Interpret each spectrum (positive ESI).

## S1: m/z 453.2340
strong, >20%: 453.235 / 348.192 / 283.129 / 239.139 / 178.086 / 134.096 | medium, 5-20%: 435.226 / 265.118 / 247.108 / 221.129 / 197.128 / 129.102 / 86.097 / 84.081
Ion formula probably C21H33N4O7+. Estimated probability 0.63. Retention 8.7 min. CE 30.
Peaks:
84.081 C5H10N+
86.097 C5H12N+
129.102 C6H13N2O+
134.096 C9H12N+
178.086 C10H12NO2+
197.128 C10H17N2O2+
221.129 C12H17N2O2+
239.139 C12H19N2O3+
247.108 C13H15N2O3+
265.118 C13H17N2O4+
283.129 C13H19N2O5+
348.192 C18H26N3O4+
453.235 precursor

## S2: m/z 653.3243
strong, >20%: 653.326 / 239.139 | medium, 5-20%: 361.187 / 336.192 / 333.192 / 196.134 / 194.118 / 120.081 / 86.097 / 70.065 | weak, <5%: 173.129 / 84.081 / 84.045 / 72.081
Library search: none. Tentative formulas, best first: C27H49N4O14+ 0.71. The first would be C27H48N4O14 as [M+H]+. If C27H49N4O14+: main product ions: 361.187 C17H29O8+, 336.192 C17H26N3O4+, 239.139 C12H19N2O3+, 196.134 C11H18NO2+, 194.118 C11H16NO2+, 173.129 C8H17N2O2+, 120.081 C8H10N+, 86.097 C5H12N+, 84.081 C5H10N+, 84.045 C4H6NO+, 72.081 C4H10N+, 70.065 C4H8N+. Retention 8.9 min. CE 30.

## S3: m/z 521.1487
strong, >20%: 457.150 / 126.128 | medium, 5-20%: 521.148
C18H35ClN2O9PS+; most likely C18H34ClN2O9PS as [M+H]+. No structure assigned. Estimated probability 0.72. Retention 8.7 min. CE 30.
Ranked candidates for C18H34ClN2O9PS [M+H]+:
CCCC1CC(C(=O)NC(C(C)Cl)C2OC(S(C)=O)C(OP(=O)(O)O)C(O)C2O)N(C)C1 0.13
not listed 0.87
Peaks:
126.128 C8H16N+
457.150 C17H31ClN2O8P+ (loss of CH4OS)
521.148 precursor

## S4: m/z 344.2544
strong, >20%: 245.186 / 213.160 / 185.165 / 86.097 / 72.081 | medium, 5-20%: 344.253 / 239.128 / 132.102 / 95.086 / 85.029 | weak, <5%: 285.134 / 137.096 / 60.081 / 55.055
[M+H]+ of C17H33N3O4; a weak lead is Val-Leu-Ile, CCC(C)C(NC(=O)C(CC(C)C)NC(=O)C(N)C(C)C)C(=O)O or something close to it. Class: Polypeptides. Estimated probability 0.51. Retention 8.9 min. CE 30.
Ranked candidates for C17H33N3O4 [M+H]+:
Val-Ile-Ile, CCC(C)C(NC(=O)C(NC(=O)C(N)C(C)C)C(C)CC)C(=O)O 0.06
Val-Ile-Leu, CCC(C)C(NC(=O)C(N)C(C)C)C(=O)NC(CC(C)C)C(=O)O 0.04
Val-Leu-Ile, CCC(C)C(NC(=O)C(CC(C)C)NC(=O)C(N)C(C)C)C(=O)O 0.03
not listed 0.87
Peaks:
72.081 C4H10N+
85.029 C4H5O2+
86.097 C5H12N+
95.086 C7H11+
132.102 C6H14NO2+
185.165 C10H21N2O+
213.160 C11H21N2O2+
245.186 C12H25N2O3+ (loss of C5H9NO)
344.253 precursor

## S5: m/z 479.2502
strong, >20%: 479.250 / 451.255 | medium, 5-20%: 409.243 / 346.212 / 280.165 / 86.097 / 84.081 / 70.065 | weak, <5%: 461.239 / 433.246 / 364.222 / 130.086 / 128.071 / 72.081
Ion formula probably C23H35N4O7+. The call may need more than this one scan. Estimated probability 0.54. Retention 8.9 min. CE 30.
Peaks:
70.065 C4H8N+
72.081 C4H10N+
84.081 C5H10N+
86.097 C5H12N+
128.071 C6H10NO2+
130.086 C6H12NO2+
280.165 C14H22N3O3+
346.212 C19H28N3O3+
433.246 C22H33N4O5+ (loss of CH2O2)
451.255 C22H35N4O6+ (loss of CO)
461.239 C23H33N4O6+ (loss of H2O)
479.250 precursor

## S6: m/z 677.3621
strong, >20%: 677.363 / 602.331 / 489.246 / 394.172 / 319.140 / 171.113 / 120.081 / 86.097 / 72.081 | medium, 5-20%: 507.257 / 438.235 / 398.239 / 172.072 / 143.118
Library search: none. Tentative formulas, best first: C31H49N8O9+ 0.20. Neutral losses: C2H5NO2 to 602.331. Small ions: 172.072 C6H10N3O3+, 171.113 C8H15N2O2+, 143.118 C7H15N2O+, 120.081 C8H10N+, 86.097 C5H12N+, 72.081 C4H10N+. Possible markers: 120.081 (phenylalanine immonium), 86.097 (leucine or isoleucine immonium). Retention 8.7 min. CE 30.

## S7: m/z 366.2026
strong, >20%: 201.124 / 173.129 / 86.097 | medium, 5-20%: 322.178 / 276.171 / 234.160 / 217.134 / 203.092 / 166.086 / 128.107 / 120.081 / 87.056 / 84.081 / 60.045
[M+H]+ of C18H27N3O5; a weak lead is Ser-Leu-Phe, CC(C)CC(NC(=O)C(N)CO)C(=O)NC(Cc1ccccc1)C(=O)O or something close to it. Estimated probability 0.53. Retention 8.8 min. CE 30.
Ranked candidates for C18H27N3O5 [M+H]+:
Ser-Leu-Phe, CC(C)CC(NC(=O)C(N)CO)C(=O)NC(Cc1ccccc1)C(=O)O 0.26
Ser-Ile-Phe, CCC(C)C(NC(=O)C(N)CO)C(=O)NC(Cc1ccccc1)C(=O)O 0.07
not listed 0.67
Peaks:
60.045 C2H6NO+
84.081 C5H10N+
86.097 C5H12N+
87.056 C3H7N2O+
120.081 C8H10N+
128.107 C7H14NO+
166.086 C9H12NO2+
173.129 C8H17N2O2+
201.124 C9H17N2O3+
203.092 C9H15O5+
217.134 C13H17N2O+
234.160 C13H20N3O+
276.171 C15H22N3O2+ (loss of C3H6O3)

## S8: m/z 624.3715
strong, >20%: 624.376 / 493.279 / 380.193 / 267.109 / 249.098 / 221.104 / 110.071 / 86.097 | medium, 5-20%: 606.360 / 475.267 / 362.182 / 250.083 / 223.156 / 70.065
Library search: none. No formula scored well. Small ions: 110.071 C5H8N3+, 86.097 C5H12N+, 70.065 C4H8N+. Possible markers: 110.071 (histidine immonium), 86.097 (leucine or isoleucine immonium). Retention 8.9 min. CE 30.

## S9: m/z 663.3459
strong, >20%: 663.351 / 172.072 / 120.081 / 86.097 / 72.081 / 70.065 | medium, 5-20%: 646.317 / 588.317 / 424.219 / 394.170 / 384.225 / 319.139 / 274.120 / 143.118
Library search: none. Tentative formulas, best first: C30H47N8O9+ 0.22. Small ions: 172.072 C6H10N3O3+, 143.118 C7H15N2O+, 120.081 C8H10N+, 86.097 C5H12N+, 72.081 C4H10N+, 70.065 C4H8N+. Possible markers: 120.081 (phenylalanine immonium), 86.097 (leucine or isoleucine immonium), 70.065 (proline immonium). Retention 8.9 min. CE 30.

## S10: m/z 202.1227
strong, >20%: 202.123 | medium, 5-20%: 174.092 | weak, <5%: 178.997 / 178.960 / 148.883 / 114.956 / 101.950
Ion formula probably C13H16NO+. Estimated probability 0.56. Retention 8.8 min. CE 30.
Peaks:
174.092 C11H12NO+ (loss of C2H4)
202.123 precursor

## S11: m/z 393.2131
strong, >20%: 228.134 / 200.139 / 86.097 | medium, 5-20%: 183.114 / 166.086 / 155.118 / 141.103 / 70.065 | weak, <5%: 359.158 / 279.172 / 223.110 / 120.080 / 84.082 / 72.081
[M+H]+ of C19H28N4O5; a weak lead is Asn-Ile-Phe, CCC(C)C(NC(=O)C(N)CC(N)=O)C(=O)NC(Cc1ccccc1)C(=O)O or something close to it. Class: Polypeptides. Estimated probability 0.52. Retention 8.9 min. CE 30.
Ranked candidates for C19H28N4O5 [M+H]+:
Asn-Ile-Phe, CCC(C)C(NC(=O)C(N)CC(N)=O)C(=O)NC(Cc1ccccc1)C(=O)O 0.09
Asn-Leu-Phe, CC(C)CC(NC(=O)C(N)CC(N)=O)C(=O)NC(Cc1ccccc1)C(=O)O 0.08
not listed 0.83
Peaks:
70.065 C4H8N+
72.081 C4H10N+
84.082 C5H10N+
86.097 C5H12N+
141.103 C7H13N2O+
155.118 C8H15N2O+
166.086 C9H12NO2+
183.114 C9H15N2O2+
200.139 C9H18N3O2+
228.134 C10H18N3O3+

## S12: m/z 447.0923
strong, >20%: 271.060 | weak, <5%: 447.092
C21H19O11+; most likely C21H18O11 as [M+H]+. No structure assigned. This scan alone may not settle the call. Estimated probability 0.80. Retention 8.8 min. CE 30.
Peaks:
271.060 C15H11O5+
447.092 precursor

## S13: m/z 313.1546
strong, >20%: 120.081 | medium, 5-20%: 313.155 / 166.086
[M+H]+ of C18H20N2O3; probably Phe-Phe, NC(Cc1ccccc1)C(=O)NC(Cc1ccccc1)C(=O)O or a near isomer. Estimated probability 0.87. Retention 8.7 min. CE 30.
Ranked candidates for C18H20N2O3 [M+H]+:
Phe-Phe, NC(Cc1ccccc1)C(=O)NC(Cc1ccccc1)C(=O)O 0.87
not listed 0.13
Peaks:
120.081 C8H10N+
166.086 C9H12NO2+
313.155 precursor

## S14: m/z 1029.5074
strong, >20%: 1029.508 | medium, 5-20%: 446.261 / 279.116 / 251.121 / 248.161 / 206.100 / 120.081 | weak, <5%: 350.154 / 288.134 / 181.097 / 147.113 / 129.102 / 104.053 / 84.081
Ion formula probably C48H73N10O13S+. Estimated probability 0.72. Retention 8.8 min. CE 30.
Ranked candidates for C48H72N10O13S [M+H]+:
CSCCC(N)C(=O)NC(Cc1ccccc1)C(=O)NC(C)C(=O)NC(CO)C(=O)NC(Cc1ccccc1)C(=O)N1CCCC1C(=O)NC(C(=O)NC(C(=O)NC(CCCCN)C(=O)O)C(C)O)C(C)O (in silico) 0.12
not listed 0.88
Peaks:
84.081 C5H10N+
104.053 C4H10NS+
120.081 C8H10N+
129.102 C6H13N2O+
147.113 C6H15N2O2+
248.161 C10H22N3O4+
1029.508 precursor

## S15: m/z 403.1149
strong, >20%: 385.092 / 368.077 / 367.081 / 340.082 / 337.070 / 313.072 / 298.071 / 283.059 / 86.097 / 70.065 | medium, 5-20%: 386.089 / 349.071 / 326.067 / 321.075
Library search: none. No formula scored well. Small ions: 86.097 C5H12N+, 70.065 C4H8N+. Possible markers: 86.097 (leucine or isoleucine immonium), 70.065 (proline immonium). The spectrum may be mixed. Retention 8.9 min. CE 30.

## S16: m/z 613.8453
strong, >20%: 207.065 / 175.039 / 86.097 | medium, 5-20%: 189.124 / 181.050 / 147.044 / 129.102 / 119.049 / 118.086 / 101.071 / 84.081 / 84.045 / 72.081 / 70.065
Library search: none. No formula scored well. Small ions: 129.102 C6H13N2O+, 118.086 C5H12NO2+, 101.071 C4H9N2O+, 86.097 C5H12N+, 84.081 C5H10N+, 84.045 C4H6NO+, 72.081 C4H10N+, 70.065 C4H8N+. Possible markers: 86.097 (leucine or isoleucine immonium). The spectrum may be mixed. Retention 8.9 min. CE 30.

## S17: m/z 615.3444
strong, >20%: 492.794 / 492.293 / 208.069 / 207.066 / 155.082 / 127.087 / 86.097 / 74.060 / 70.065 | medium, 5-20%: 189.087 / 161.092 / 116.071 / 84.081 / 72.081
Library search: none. No formula scored well. Small ions: 161.092 C6H13N2O3+, 155.082 C7H11N2O2+, 127.087 C6H11N2O+, 116.071 C5H10NO2+, 86.097 C5H12N+, 84.081 C5H10N+, 74.060 C3H8NO+, 72.081 C4H10N+, 70.065 C4H8N+. Possible markers: 86.097 (leucine or isoleucine immonium), 84.081 (lysine or pipecolate immonium), 70.065 (proline immonium). The spectrum may be mixed. Retention 8.8 min. CE 30.

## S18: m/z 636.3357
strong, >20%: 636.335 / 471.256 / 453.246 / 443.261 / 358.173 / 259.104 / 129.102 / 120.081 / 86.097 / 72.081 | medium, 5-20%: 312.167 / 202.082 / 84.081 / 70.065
Ion formula probably C29H46N7O9+. Estimated probability 0.55. Retention 8.7 min. CE 30.
Peaks:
70.065 C4H8N+
72.081 C4H10N+
84.081 C5H10N+
86.097 C5H12N+
120.081 C8H10N+
129.102 C6H13N2O+
202.082 C7H12N3O4+
259.104 C9H15N4O5+
312.167 C13H22N5O4+
358.173 C14H24N5O6+
443.261 C19H35N6O6+
453.246 C20H33N6O6+
471.256 C20H35N6O7+
636.335 precursor

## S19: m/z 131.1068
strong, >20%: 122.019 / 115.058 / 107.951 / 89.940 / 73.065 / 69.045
Ion formula probably C7H15O2+. Much of the strong signal is not assigned to this ion. Retention 8.8 min. CE 30.

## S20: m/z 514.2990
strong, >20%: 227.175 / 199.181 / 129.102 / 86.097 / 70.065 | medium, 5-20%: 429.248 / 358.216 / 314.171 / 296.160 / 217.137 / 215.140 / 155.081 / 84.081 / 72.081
Ion formula probably C22H40N7O7+. The call may need more than this one scan. Estimated probability 0.68. The spectrum may be mixed. Retention 8.9 min. CE 30.
Peaks:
70.065 C4H8N+
72.081 C4H10N+
84.081 C5H10N+
86.097 C5H12N+
129.102 C6H13N2O+
155.081 C7H11N2O2+
199.181 C11H23N2O+
215.140 C10H19N2O3+
227.175 C12H23N2O2+
296.160 C14H22N3O4+
314.171 C14H24N3O5+

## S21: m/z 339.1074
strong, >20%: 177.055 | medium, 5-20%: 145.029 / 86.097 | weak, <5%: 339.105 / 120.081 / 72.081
Ion formula probably C16H19O8+. Estimated probability 0.84. Retention 8.7 min. CE 30.
Peaks:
145.029 C9H5O2+
177.055 C10H9O3+
339.105 precursor

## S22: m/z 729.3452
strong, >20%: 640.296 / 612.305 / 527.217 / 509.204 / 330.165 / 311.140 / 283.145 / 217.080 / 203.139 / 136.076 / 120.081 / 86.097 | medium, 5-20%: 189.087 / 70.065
C35H49N6O11+; most likely C35H48N6O11 as [M+H]+. No structure assigned. Estimated probability 0.87. Retention 8.9 min. CE 30.
Peaks:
70.065 C4H8N+
86.097 C5H12N+
120.081 C8H10N+
136.076 C8H10NO+
189.087 C7H13N2O4+
203.139 C9H19N2O3+
217.080 C6H11N5O4+•
283.145 C17H19N2O2+
311.140 C18H19N2O3+
509.204 C26H29N4O7+
640.296 C32H42N5O9+ (loss of C3H7NO2)

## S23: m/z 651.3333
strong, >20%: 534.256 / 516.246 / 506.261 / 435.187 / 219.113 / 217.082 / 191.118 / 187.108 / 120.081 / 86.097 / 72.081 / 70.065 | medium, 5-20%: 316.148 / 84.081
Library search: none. Tentative formulas, best first: C29H51N2O14+ 0.70. If C29H51N2O14+: peaks explained: 534.256 C24H40NO12+, 506.261 C23H40NO11+, 435.187 C19H31O11+, 219.113 C12H15N2O2+, 217.082 C8H13N2O5+, 191.118 C11H15N2O+, 187.108 C8H15N2O3+, 120.081 C8H10N+, 86.097 C5H12N+, 84.081 C5H10N+, 72.081 C4H10N+, 70.065 C4H8N+. Retention 8.9 min. CE 30.

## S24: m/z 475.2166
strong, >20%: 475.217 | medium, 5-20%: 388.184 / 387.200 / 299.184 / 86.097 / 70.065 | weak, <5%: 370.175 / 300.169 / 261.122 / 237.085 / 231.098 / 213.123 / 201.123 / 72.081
C21H32N4NaO7+; most likely C21H32N4O7 as [M+Na]+. No structure assigned. Estimated probability 0.78. Retention 8.7 min. CE 30.
Peaks:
70.065 C4H8N+
72.081 C4H10N+
86.097 C5H12N+
201.123 C9H17N2O3+
213.123 C10H17N2O3+
231.098 C9H15N2O5+
237.085 C9H14N2NaO4+
261.122 C12H18N2NaO3+
299.184 C15H24N4NaO+
300.169 C15H23N3NaO2+
387.200 C18H28N4NaO4+ (loss of C3H4O3)
388.184 C18H27N3NaO5+ (loss of C3H5NO2)
475.217 precursor

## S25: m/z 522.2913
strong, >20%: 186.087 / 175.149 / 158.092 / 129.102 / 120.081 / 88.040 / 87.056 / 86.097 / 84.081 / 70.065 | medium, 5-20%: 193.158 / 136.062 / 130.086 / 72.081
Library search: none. No formula scored well. Small ions: 158.092 C6H12N3O2+, 136.062 C5H6N5+, 130.086 C6H12NO2+, 129.102 C6H13N2O+, 120.081 C8H10N+, 88.040 C3H6NO2+, 87.056 C3H7N2O+, 86.097 C5H12N+, 84.081 C5H10N+, 72.081 C4H10N+, 70.065 C4H8N+. Possible markers: 136.062 (protonated adenine), 120.081 (phenylalanine immonium), 86.097 (leucine or isoleucine immonium). Retention 8.9 min. CE 30.

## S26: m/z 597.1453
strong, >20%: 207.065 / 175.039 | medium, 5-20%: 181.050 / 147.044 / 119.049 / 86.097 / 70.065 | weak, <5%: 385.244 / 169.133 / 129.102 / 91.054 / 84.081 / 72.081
Ion formula probably C26H29O16+. This ion alone may not settle the call. Estimated probability 0.86. Retention 8.9 min. CE 30.
Peaks:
119.049 C8H7O+
147.044 C9H7O2+
175.039 C10H7O3+
181.050 C9H9O4+
207.065 C11H11O4+

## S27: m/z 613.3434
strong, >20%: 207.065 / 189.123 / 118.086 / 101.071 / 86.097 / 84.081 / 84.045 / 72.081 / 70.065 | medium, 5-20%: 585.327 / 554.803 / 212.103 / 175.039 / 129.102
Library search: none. No formula scored well. Small ions: 129.102 C6H13N2O+, 118.086 C5H12NO2+, 101.071 C4H9N2O+, 86.097 C5H12N+, 84.081 C5H10N+, 84.045 C4H6NO+, 72.081 C4H10N+, 70.065 C4H8N+. Possible markers: 86.097 (leucine or isoleucine immonium), 84.081 (lysine or pipecolate immonium), 84.045 (glutamate or glutamine fragment). Retention 8.9 min. CE 30.

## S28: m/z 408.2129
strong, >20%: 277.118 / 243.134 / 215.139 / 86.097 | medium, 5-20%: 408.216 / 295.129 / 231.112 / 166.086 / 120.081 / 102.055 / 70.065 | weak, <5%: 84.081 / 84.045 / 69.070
[M+H]+ of C20H29N3O6; a weak lead is Ile-Glu-Phe, CCC(C)C(N)C(=O)NC(CCC(=O)O)C(=O)NC(Cc1ccccc1)C(=O)O or something close to it. Estimated probability 0.53. Retention 8.8 min. CE 30.
Ranked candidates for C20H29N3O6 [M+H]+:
Ile-Glu-Phe, CCC(C)C(N)C(=O)NC(CCC(=O)O)C(=O)NC(Cc1ccccc1)C(=O)O 0.34
Leu-Glu-Phe, CC(C)CC(N)C(=O)NC(CCC(=O)O)C(=O)NC(Cc1ccccc1)C(=O)O 0.09
Glu-Ile-Phe, CCC(C)C(NC(=O)C(N)CCC(=O)O)C(=O)NC(Cc1ccccc1)C(=O)O 0.04
not listed 0.53
Peaks:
70.065 C4H8N+
84.045 C4H6NO+
84.081 C5H10N+
86.097 C5H12N+
102.055 C4H8NO2+
120.081 C8H10N+
166.086 C9H12NO2+
215.139 C10H19N2O3+
231.112 C13H15N2O2+
243.134 C11H19N2O4+
277.118 C14H17N2O4+
295.129 C14H19N2O5+
408.216 precursor

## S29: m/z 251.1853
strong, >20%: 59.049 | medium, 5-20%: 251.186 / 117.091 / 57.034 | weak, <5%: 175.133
Tentatively Tetrapropylene glycol, CC(O)COC(C)COC(C)COC(C)CO (C12H26O5, [M+H]+). Estimated probability 0.54. Retention 9.0 min. CE 30.
Ranked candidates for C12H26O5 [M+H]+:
Tetrapropylene glycol, CC(O)COC(C)COC(C)COC(C)CO 0.54
CC(O)COCC(C)OC(C)COCC(C)O 0.07
1-[2-[2-(2-hydroxypropoxy)propoxy]propoxy]propan-2-ol, CC(O)COCC(C)OCC(C)OCC(C)O 0.06
3-[3-[3-(3-hydroxypropoxy)propoxy]propoxy]propan-1-ol, OCCCOCCCOCCCOCCCO 0.04
not listed 0.29
Peaks:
57.034 C3H5O+
59.049 C3H7O+
117.091 C6H13O2+
251.186 precursor

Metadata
Mass spectrometer: Thermo Q Exactive Orbitrap
Run type: pooled QC
Sample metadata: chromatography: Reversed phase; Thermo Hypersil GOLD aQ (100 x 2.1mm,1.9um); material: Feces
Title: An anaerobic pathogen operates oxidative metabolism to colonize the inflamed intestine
